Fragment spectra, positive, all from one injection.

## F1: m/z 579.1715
271.0598:100[C15H11O5+] 272.0629:17 273.0753:14[C15H13O5+] 433.1133:7[C21H21O10+]
Tentatively Isorhoifolin, CC1OC(OCC2OC(Oc3cc(O)c4c(=O)cc(-c5ccc(O)cc5)oc4c3)C(O)C(O)C2O)C(O)C(O)C1O or a related isomer (C27H30O14, [M+H]+). tR 4.0 min.
Ranked candidates for C27H30O14 [M+H]+: Isorhoifolin, CC1OC(OCC2OC(Oc3cc(O)c4c(=O)cc(-c5ccc(O)cc5)oc4c3)C(O)C(O)C2O)C(O)C(O)C1O 66%; something else 34%

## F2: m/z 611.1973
85.0286:5[C4H5O2+] 129.0544:4[C6H9O3+] 153.0179:17[C7H5O4+] 177.0545:10[C10H9O3+] 195.0284:6[C9H7O5+] 263.0550:5[C13H11O6+] 303.0864:100[C16H15O6+] 304.0898:18
Tentatively Hesperidin, COc1ccc(C2CC(=O)c3c(O)cc(OC4OC(COC5OC(C)C(O)C(O)C5O)C(O)C(O)C4O)cc3O2)cc1O or a related isomer (C28H34O15, [M+H]+). Class: Flavonoids. tR 4.1 min.
Ranked candidates for C28H34O15 [M+H]+: Hesperidin, COc1ccc(C2CC(=O)c3c(O)cc(OC4OC(COC5OC(C)C(O)C(O)C5O)C(O)C(O)C4O)cc3O2)cc1O 52%; Neohesperidin, COc1ccc(C2CC(=O)c3c(O)cc(OC4OC(CO)C(O)C(O)C4OC4OC(C)C(O)C(O)C4O)cc3O2)cc1O 15%; something else 33%

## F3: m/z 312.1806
81.0707:24[C6H9+] 95.0858:31[C7H11+] 109.1010:5[C8H13+] 110.0248:5 112.0382:6 114.0193:6[C4H4NO3+] 128.0341:23[C5H6NO3+] 137.1319:100[C10H17+] 138.1367:5 140.0329:32 152.0350:7[C7H6NO3+] 156.0308:5 158.0451:25[C6H8NO4+] 170.0442:5[C7H8NO4+] 176.0547:23[C6H10NO5+] 188.0542:13[C7H10NO5+] 220.1323:4[C13H18NO2+ loss of C3H8O3] 224.1646:10[C13H22NO2+ loss of C3H4O3] 238.1437:9[C13H20NO3+ loss of C3H6O2] 252.1556:5 266.1761:5 284.1849:13[C15H26NO4+ loss of CO] 300.0629:7 312.1805:98[precursor]
Likely formula C16H25NO5 ([M+H]+, ion C16H26NO5+). tR 4.2 min.

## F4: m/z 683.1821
127.0381:7[C6H7O3+] 375.1075:79[C19H19O8+] 376.1121:17 377.0870:100[C18H17O9+] 378.0905:23 681.2048:10
Likely formula C30H34O18 ([M+H]+, ion C30H35O18+). Class: Flavonoids. tR 4.2 min.

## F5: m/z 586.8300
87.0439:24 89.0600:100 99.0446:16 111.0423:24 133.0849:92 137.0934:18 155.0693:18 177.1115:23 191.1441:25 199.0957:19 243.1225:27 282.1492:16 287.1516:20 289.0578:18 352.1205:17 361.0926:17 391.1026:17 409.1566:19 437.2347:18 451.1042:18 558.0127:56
Low-mass fragments fit 89.0600 C4H9O2+, 87.0439 C4H7O2+. Commonly read as 89.0600 (polyethylene glycol unit), though other structures fit. tR 4.3 min.

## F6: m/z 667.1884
127.0388:8[C6H7O3+] 347.0765:9[C17H15O8+] 359.1133:10[C19H19O7+] 361.0924:100[C18H17O8+] 362.0967:19 615.2441:5
Tentatively COc1cc(-c2cc(=O)c3c(O)c(OC)c(O)c(OC)c3o2)ccc1OC1OC(COC(=O)CC(C)(O)CC(=O)O)C(O)C(O)C1O or a related isomer (C30H34O17, [M+H]+). Class: Flavonoids. tR 4.4 min.
Ranked candidates for C30H34O17 [M+H]+: COc1cc(-c2cc(=O)c3c(O)c(OC)c(OC4OC(COC(=O)CC(C)(O)CC(=O)O)C(O)C(O)C4O)c(OC)c3o2)ccc1O 13%; COc1cc(-c2cc(=O)c3c(O)c(OC)c(O)c(OC)c3o2)ccc1OC1OC(COC(=O)CC(C)(O)CC(=O)O)C(O)C(O)C1O 9%; COc1cc(-c2cc(=O)c3c(O)c(OC)c(OC4OC(COC(=O)CC(C)(O)CC(=O)O)C(O)C(O)C4O)cc3o2)cc(OC)c1O (in silico) 7%; something else 71%

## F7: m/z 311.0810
92.0493:12[C6H6N+ (piece *c1ccc(N)cc1)] 108.0441:39[C6H6NO+] 141.0531:5 154.0613:12[C6H8N3O2+ (piece *Nc1cc(OC)nc(OC)n1)] 155.0684:7 156.0110:41[C6H6NO2S+ (piece *S(=O)(=O)c1ccc(N)cc1)] 156.0764:100[C6H10N3O2+ (piece *Nc1cc(OC)nc(OC)n1)] 157.0787:6 173.0588:10 218.0225:6[C6H8N3O4S+ (piece *S(=O)(=O)Nc1cc(OC)nc(OC)n1)] 230.0783:4 245.1022:12[C12H13N4O2+ loss of H2O2S] 311.0809:15[precursor]
[M+H]+ of C12H14N4O4S, probably Sulfadimethoxine, COc1cc(NS(=O)(=O)c2ccc(N)cc2)nc(OC)n1. Class: Benzene and substituted derivatives. tR 4.4 min.
Ranked candidates for C12H14N4O4S [M+H]+: Sulfadimethoxine, COc1cc(NS(=O)(=O)c2ccc(N)cc2)nc(OC)n1 79%; sulphamoprine, COc1cc(OC)nc(NS(=O)(=O)c2ccc(N)cc2)n1 9%; Sulfadoxine, COc1ncnc(NS(=O)(=O)c2ccc(N)cc2)c1OC 5%; something else 7%

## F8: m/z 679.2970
166.0864:38[C9H12NO2+] 204.0654:29[C11H10NO3+] 285.1230:8[C16H17N2O3+] 297.1231:14[C17H17N2O3+] 299.1395:18[C17H19N2O3+] 303.1342:9[C16H19N2O4+] 315.1336:17[C17H19N2O4+] 325.1183:51[C18H17N2O4+] 326.1220:10 327.1330:8[C18H19N2O4+] 337.1188:100[C19H17N2O4+] 338.1219:21 357.1458:14[C22H19N3O2+•] 369.1445:14[C20H21N2O5+] 375.1090:17[C20H15N4O4+] 377.0884:7[C19H13N4O5+] 450.2022:10[C25H28N3O5+] 462.2009:17[C26H28N3O5+] 464.2170:42[C26H30N3O5+] 465.2219:13 474.1674:24 475.1693:7 476.1787:8 490.1971:97[C27H28N3O6+] 491.2013:35 492.2095:12[C24H32N2O9+•] 522.2247:46 523.2269:16 611.2520:9 627.2449:26[C34H35N4O8+ loss of CH8O2] 628.2482:8 629.2590:9[C34H37N4O8+ loss of CH6O2] 647.2712:26[C34H39N4O9+ loss of CH4O] 648.2743:11 677.3638:32 679.2963:9[precursor]
Tentatively Hv-NCC-1, COC(=O)C1C(=O)c2c([nH]c(Cc3[nH]c(C=O)c(C)c3CCO)c2C)C1c1[nH]c(CC2NC(=O)C(C(O)CO)=C2C)c(C)c1CCC(=O)O (C35H42N4O10, [M+H]+). Class: Tetrapyrroles and derivatives. tR 4.4 min.
Ranked candidates for C35H42N4O10 [M+H]+: Hv-NCC-1, COC(=O)C1C(=O)c2c([nH]c(Cc3[nH]c(C=O)c(C)c3CCO)c2C)C1c1[nH]c(CC2NC(=O)C(C(O)CO)=C2C)c(C)c1CCC(=O)O 67%; something else 33%

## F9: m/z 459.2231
83.0849:5[C6H11+] 85.0283:5[C4H5O2+] 95.0862:9[C7H11+] 105.0170:5 107.0863:10[C8H11+] 109.0277:6[C6H5O2+] 109.0644:12[C7H9O+] 109.1009:65[C8H13+] 110.1043:7 119.0857:21[C9H11+] 121.1020:13[C9H13+] 123.0816:9 123.1161:8[C9H15+] 127.0390:12[C6H7O3+] 133.1010:31[C10H13+] 135.1160:95[C10H15+] 136.1203:12 137.0954:49[C9H13O+] 138.0989:7 139.1145:6 149.1316:12[C11H17+] 151.1111:19[C10H15O+] 151.1485:28[C11H19+] 152.1511:4 153.1274:10[C10H17O+] 175.1490:53 176.1515:9 191.1432:11[C13H19O+] 193.1590:84[C13H21O+] 194.1624:12 211.1687:100[C13H23O2+] 212.1714:16 347.0798:4 375.0709:11 405.1179:17 406.1234:6
Tentatively CC1=CC(=O)CC(C)(C)C1CCC(C)OC1OC(COC(=O)CC(=O)O)C(O)C(O)C1O or a related isomer (C22H34O10, [M+H]+). Class: Fatty Acyls. tR 4.4 min.
Ranked candidates for C22H34O10 [M+H]+: CC1=CC(=O)CC(C)(C)C1CCC(C)OC1OC(COC(=O)CC(=O)O)C(O)C(O)C1O 67%; something else 33%

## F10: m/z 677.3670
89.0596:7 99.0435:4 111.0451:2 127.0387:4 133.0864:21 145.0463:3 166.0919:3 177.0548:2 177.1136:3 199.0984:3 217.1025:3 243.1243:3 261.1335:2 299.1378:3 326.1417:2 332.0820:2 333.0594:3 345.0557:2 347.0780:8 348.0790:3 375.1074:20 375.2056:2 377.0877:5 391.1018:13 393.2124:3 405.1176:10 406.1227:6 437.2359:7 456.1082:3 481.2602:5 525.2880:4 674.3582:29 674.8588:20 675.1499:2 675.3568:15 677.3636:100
Low-mass fragments fit 133.0864 C6H13O3+, 127.0387 C6H7O3+, 89.0596 C4H9O2+. Commonly read as 133.0864 (polyethylene glycol unit), 89.0596 (polyethylene glycol unit), though other structures fit. tR 4.5 min.

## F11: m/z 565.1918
85.0284:6[C4H5O2+] 129.0542:5[C6H9O3+] 153.0180:10[C7H5O4+] 257.0809:100[C15H13O4+] 258.0840:18
Tentatively CC1OC(OCC2OC(Oc3cc(O)c4c(c3)OC(c3ccccc3)CC4=O)C(O)C(O)C2O)C(O)C(O)C1O or a related isomer (C27H32O13, [M+H]+). Class: Flavonoids. tR 4.5 min.
Ranked candidates for C27H32O13 [M+H]+: CC1OC(OCC2OC(Oc3cc(O)c4c(c3)OC(c3ccccc3)CC4=O)C(O)C(O)C2O)C(O)C(O)C1O 24%; Pinocembrin 7-rhamnosylglucoside, CC1OC(OC2C(Oc3cc(O)c4c(c3)OC(c3ccccc3)CC4=O)OC(CO)C(O)C2O)C(O)C(O)C1O 17%; CC1OC(OC2C(O)C(CO)OC(Oc3cc(O)c4c(c3)OC(c3ccccc3)CC4=O)C2O)C(O)C(O)C1O 4%; something else 55%

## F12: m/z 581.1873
347.0756:12[C17H15O8+] 361.0915:8[C18H17O8+] 389.0874:24[C19H17O9+] 390.0919:8 404.1090:15[C20H20O9+•] 405.1151:9 419.1341:100[C21H23O9+] 420.1385:19
Tentatively COc1ccc(-c2oc3c(OC)c(OC)c(OC)c(OC)c3c(=O)c2OC2OC(CO)C(O)C(O)C2O)cc1OC or a related isomer (C27H32O14, [M+H]+). Class: Flavonoids. tR 4.9 min.
Ranked candidates for C27H32O14 [M+H]+: COc1ccc(-c2oc3c(OC)c(OC)c(OC)c(OC)c3c(=O)c2OC2OC(CO)C(O)C(O)C2O)cc1OC 11%; something else 89%

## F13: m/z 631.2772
146.0580:18 166.0861:66[C9H12NO2+] 190.0501:21[C10H8NO3+] 285.1267:16[C21H17O+] 297.1234:45[C17H17N2O3+] 298.1308:16[C17H18N2O3+•] 299.1380:66[C17H19N2O3+] 300.1447:15[C14H22NO6+] 311.1385:25[C18H19N2O3+] 315.1335:46[C17H19N2O4+] 325.1192:46[C18H17N2O4+] 326.1212:12 327.1327:13[C18H19N2O4+] 337.1188:100[C19H17N2O4+] 338.1245:23 339.1281:19 392.2000:16[C28H26NO+] 422.2053:15[C24H28N3O4+] 432.1898:19[C25H26N3O4+] 449.1926:38[C22H29N2O8+] 450.2010:48[C25H28N3O5+] 460.1876:26 461.1927:30[C23H29N2O8+] 462.2018:29[C26H28N3O5+] 463.2043:21[C33H25N3+•] 464.2204:67 465.2229:42[C23H33N2O8+] 474.2013:20[C27H28N3O5+] 478.1934:18 490.1960:68[C27H28N3O6+] 491.2044:50 492.2057:31[C31H28N2O4+•] 493.2125:13[C31H29N2O4+] 587.2879:15[C33H39N4O6+ loss of CO2] 613.2637:40[C34H37N4O7+ loss of H2O] 614.2652:16
Tentatively Brassica napus non-fluorescent chlorophyll catabolite 3, C=CC1=C(C)C(Cc2[nH]c(C3c4[nH]c(Cc5[nH]c(C=O)c(C)c5CCO)c(C)c4C(=O)C3C(=O)O)c(CCC(=O)O)c2C)NC1=O or a related isomer (C34H38N4O8, [M+H]+). Class: Tetrapyrroles and derivatives. tR 4.9 min.
Ranked candidates for C34H38N4O8 [M+H]+: Brassica napus non-fluorescent chlorophyll catabolite 3, C=CC1=C(C)C(Cc2[nH]c(C3c4[nH]c(Cc5[nH]c(C=O)c(C)c5CCO)c(C)c4C(=O)C3C(=O)O)c(CCC(=O)O)c2C)NC1=O 42%; something else 58%

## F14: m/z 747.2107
329.0833:7[C12H18NaO9+] 389.0848:2 411.0687:4[C19H16NaO9+] 419.1346:31[C21H23O9+] 420.1389:8 426.0924:5 427.0982:3[C20H20NaO9+] 440.1091:12 441.1159:47 442.1176:11 443.1210:2 493.1048:2[C15H25O18+] 511.1127:4 535.1119:4 603.1664:3[C27H32NaO14+] 619.1339:2 637.1432:4 685.2126:7 686.2145:3 687.1921:4[C33H35O16+ loss of H5NaO2] 717.1602:2[C31H34NaO18+ loss of C2H6] 747.2108:100[precursor]
Tentatively Natsudaidain 3-(4-O-3-hydroxy-3-methylglutaroylglucoside), COc1ccc(-c2oc3c(OC)c(OC)c(OC)c(OC)c3c(=O)c2OC2OC(CO)C(OC(=O)CC(C)(O)CC(=O)O)C(O)C2O)cc1OC or a related isomer (C33H40O18, [M+Na]+). Class: Flavonoids. tR 5.0 min.
Ranked candidates for C33H40O18 [M+Na]+: Natsudaidain 3-(4-O-3-hydroxy-3-methylglutaroylglucoside), COc1ccc(-c2oc3c(OC)c(OC)c(OC)c(OC)c3c(=O)c2OC2OC(CO)C(OC(=O)CC(C)(O)CC(=O)O)C(O)C2O)cc1OC 31%; COc1ccc(-c2oc3c(OC)c(OC)c(OC)c(OC)c3c(=O)c2OC2OC(COC(=O)CC(C)(O)CC(=O)O)C(O)C(O)C2O)cc1OC 27%; something else 42%

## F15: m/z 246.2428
88.0747:8[C4H10NO+] 97.1031:5 102.0921:5[C5H12NO+] 106.0850:10 180.1772:4 202.2164:5[C12H28NO+ loss of C2H4O] 228.2328:20[C14H30NO+ loss of H2O] 229.2351:6 246.2425:100[precursor]
The ion is C14H32NO2+. This scan alone may not settle the call. tR 5.1 min.
Ranked candidates: 2-[decyl(2-hydroxyethyl)amino]ethanol, CCCCCCCCCCN(CCO)CCO as [M+H]+ 9%; Myristic acid, CCCCCCCCCCCCCC(=O)O as [M+NH4]+ 6%; something else 85%

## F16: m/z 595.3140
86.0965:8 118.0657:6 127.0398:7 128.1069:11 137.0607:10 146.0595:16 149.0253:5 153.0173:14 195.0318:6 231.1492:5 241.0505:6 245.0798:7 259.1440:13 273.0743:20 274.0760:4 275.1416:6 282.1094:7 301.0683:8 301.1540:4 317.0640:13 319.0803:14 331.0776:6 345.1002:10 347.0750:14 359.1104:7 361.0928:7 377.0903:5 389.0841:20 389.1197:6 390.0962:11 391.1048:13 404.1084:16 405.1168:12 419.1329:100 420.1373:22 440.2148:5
Low-mass fragments fit 128.1069 C7H14NO+, 118.0657 C8H8N+, 86.0965 C5H12N+. tR 5.1 min.

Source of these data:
Source given for the study: food metagenome
Mass spectrometer: maXis
Extract: ethanol-water
Method: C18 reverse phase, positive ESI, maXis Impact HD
Material: food
Title: GFOP - Food - Plate1-26;28
Tags: Food, Global FoodOmics, GFOP, Beverage
